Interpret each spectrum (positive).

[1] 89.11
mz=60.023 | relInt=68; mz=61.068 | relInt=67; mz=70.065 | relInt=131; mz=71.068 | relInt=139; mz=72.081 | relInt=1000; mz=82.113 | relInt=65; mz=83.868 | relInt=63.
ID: No confident match or formula. Retention time: 65.1 min.

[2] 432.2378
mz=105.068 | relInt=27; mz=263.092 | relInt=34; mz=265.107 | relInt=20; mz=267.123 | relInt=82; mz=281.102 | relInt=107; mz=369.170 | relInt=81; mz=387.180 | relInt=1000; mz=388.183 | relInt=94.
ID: Unknown. Retention time: 59.1 min.

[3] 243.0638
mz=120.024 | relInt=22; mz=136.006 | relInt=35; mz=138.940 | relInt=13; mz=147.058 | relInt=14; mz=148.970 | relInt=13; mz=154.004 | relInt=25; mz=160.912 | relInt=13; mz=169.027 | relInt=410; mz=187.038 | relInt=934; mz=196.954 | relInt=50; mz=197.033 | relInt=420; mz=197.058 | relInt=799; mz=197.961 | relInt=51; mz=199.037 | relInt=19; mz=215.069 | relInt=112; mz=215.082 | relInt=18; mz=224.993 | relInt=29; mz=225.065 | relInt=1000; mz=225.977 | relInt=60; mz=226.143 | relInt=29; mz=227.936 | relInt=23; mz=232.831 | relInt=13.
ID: Unassigned. Retention time: 64.2 min.

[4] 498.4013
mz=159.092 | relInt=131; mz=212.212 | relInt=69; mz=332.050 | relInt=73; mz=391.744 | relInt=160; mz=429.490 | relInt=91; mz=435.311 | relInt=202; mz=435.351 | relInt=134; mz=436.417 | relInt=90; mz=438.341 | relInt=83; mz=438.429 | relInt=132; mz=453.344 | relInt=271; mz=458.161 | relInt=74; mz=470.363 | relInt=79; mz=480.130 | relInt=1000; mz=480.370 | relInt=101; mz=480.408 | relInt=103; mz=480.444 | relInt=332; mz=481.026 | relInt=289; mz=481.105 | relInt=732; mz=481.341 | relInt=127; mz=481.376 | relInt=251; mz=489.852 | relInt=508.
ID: No confident match or formula. Retention time: 59.4 min.

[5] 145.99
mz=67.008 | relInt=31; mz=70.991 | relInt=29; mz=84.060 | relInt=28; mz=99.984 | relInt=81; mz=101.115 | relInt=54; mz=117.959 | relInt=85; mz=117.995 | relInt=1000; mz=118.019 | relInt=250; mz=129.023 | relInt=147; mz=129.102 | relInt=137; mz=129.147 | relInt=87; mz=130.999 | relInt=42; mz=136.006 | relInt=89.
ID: No confident match or formula. Retention time: 63.9 min.

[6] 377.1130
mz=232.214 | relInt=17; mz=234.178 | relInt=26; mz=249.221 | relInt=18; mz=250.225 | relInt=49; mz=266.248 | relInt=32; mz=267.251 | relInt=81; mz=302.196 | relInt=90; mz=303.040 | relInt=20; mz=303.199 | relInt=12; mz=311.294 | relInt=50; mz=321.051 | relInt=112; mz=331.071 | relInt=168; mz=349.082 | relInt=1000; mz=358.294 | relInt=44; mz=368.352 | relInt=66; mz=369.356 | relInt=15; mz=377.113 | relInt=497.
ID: Not annotated. Retention time: 58.5 min.

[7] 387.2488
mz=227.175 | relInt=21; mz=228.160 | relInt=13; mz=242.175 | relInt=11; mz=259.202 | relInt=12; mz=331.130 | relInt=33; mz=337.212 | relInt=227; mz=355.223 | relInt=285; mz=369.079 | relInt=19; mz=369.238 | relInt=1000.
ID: Unknown. Retention time: 61.0 min.

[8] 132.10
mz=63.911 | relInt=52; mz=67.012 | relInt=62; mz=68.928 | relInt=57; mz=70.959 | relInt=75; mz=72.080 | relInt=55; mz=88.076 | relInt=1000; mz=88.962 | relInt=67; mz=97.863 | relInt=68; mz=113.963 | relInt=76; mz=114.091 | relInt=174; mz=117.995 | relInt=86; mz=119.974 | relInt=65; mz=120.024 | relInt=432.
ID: Unassigned. Retention time: 65.0 min.

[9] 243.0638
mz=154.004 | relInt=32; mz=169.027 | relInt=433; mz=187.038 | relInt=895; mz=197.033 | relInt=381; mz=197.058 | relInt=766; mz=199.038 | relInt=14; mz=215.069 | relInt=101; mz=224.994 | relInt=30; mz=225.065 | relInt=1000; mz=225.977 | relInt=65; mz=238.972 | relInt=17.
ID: No confident match or formula. Retention time: 63.6 min.

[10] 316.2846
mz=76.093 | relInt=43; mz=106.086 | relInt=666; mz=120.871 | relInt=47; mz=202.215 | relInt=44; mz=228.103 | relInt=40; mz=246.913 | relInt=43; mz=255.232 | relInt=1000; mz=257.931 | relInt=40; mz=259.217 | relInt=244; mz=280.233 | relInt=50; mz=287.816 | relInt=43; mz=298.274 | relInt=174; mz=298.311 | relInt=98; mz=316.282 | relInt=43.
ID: Not annotated. Retention time: 61.5 min.

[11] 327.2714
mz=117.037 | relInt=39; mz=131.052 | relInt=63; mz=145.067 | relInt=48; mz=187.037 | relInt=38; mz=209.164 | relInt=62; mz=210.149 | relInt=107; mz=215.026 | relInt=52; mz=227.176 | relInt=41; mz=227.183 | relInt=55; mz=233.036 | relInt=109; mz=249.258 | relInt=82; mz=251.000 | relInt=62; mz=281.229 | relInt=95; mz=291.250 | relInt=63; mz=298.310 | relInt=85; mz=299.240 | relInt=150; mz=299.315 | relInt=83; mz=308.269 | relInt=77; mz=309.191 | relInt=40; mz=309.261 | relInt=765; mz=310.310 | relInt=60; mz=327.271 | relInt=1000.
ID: Unassigned. Retention time: 61.5 min.

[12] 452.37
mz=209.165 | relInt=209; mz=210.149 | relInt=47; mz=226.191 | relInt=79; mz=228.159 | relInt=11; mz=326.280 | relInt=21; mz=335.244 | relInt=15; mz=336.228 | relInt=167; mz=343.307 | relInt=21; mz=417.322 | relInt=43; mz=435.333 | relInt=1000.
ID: Not annotated. Retention time: 61.4 min.

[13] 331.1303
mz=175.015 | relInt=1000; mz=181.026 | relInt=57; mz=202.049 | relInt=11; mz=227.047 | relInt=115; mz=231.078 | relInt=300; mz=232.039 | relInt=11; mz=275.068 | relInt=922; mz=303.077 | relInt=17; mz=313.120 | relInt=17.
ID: No annotation. Retention time: 60.4 min.

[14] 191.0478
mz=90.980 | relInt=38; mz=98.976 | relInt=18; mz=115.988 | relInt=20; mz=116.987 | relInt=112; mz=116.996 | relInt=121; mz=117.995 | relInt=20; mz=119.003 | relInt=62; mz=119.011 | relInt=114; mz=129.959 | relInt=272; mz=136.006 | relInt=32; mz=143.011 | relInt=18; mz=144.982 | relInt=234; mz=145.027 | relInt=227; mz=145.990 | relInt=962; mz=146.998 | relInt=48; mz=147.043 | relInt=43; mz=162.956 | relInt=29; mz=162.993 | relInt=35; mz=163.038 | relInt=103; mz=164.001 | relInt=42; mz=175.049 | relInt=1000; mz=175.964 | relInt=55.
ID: Likely metal adduct ion. Retention time: 64.0 min.

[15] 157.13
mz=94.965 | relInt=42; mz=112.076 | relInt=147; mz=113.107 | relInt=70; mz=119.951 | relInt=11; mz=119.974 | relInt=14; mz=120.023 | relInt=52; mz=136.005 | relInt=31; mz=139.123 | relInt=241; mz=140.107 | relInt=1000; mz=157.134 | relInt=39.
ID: Unassigned. Retention time: 65.1 min.

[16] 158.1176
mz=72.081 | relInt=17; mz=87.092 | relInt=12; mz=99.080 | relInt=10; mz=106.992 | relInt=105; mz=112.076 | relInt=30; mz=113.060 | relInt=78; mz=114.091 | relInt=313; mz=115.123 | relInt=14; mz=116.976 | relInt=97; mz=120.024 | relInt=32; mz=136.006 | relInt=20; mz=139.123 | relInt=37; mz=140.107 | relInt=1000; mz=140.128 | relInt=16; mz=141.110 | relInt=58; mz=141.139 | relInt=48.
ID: Not annotated. Retention time: 65.0 min.

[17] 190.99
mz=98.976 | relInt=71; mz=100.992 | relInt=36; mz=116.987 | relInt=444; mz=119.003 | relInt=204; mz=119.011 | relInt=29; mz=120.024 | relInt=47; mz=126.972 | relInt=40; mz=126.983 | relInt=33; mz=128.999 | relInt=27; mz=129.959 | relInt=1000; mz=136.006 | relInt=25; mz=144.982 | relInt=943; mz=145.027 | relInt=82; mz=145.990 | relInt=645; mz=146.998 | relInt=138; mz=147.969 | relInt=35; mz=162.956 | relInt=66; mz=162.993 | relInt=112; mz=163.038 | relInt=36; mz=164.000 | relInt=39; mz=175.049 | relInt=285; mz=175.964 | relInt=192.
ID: Likely inorganic or metal-containing ion. Retention time: 65.0 min.

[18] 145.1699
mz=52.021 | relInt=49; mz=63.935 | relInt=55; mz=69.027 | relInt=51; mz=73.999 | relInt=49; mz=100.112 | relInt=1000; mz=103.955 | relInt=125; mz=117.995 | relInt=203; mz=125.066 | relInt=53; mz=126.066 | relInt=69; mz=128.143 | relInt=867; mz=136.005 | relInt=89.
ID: Unassigned. Retention time: 58.7 min.

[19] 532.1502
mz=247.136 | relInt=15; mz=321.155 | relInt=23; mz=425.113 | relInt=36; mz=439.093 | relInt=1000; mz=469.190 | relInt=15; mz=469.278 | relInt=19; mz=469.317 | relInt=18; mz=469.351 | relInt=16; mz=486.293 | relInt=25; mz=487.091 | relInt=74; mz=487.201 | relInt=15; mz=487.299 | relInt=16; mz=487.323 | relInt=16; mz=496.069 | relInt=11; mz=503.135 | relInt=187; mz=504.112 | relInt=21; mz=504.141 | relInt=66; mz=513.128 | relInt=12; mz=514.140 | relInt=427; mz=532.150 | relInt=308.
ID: No confident match or formula. Retention time: 60.7 min.

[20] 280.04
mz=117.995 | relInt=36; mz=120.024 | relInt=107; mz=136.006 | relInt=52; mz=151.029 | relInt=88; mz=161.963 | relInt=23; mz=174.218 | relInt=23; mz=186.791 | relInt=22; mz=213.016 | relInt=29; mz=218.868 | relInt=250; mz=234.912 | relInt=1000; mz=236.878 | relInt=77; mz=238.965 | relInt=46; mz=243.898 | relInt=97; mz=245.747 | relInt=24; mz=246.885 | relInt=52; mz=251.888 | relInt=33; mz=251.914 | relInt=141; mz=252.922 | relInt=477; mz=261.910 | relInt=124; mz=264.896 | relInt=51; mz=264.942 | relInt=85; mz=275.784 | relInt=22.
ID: Likely inorganic or metal-containing ion. Retention time: 64.7 min.

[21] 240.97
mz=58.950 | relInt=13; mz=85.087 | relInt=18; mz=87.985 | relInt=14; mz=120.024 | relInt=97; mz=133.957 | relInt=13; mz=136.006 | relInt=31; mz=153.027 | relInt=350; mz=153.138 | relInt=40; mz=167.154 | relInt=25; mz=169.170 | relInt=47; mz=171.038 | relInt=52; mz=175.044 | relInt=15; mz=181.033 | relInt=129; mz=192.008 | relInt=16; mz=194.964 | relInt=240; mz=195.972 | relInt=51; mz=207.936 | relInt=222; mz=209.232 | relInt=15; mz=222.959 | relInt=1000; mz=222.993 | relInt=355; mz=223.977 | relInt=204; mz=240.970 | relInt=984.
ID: Likely inorganic or metal-containing ion. Retention time: 65.0 min.

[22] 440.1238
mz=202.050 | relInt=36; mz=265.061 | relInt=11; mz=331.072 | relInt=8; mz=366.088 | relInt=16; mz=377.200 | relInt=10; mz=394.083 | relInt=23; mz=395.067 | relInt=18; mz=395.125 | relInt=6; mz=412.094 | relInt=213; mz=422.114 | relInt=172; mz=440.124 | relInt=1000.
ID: No annotation. Retention time: 60.1 min.

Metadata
Source given for the study: environmental samples
Instrument: LTQ Orbitrap Velos Pro
Sample metadata: treatment: DBNPA biocide; microcosm type: biotic; setting: West Elk stream; time: day 14; health: hydraulic fracturing unimpacted; material: stream water
Dataset: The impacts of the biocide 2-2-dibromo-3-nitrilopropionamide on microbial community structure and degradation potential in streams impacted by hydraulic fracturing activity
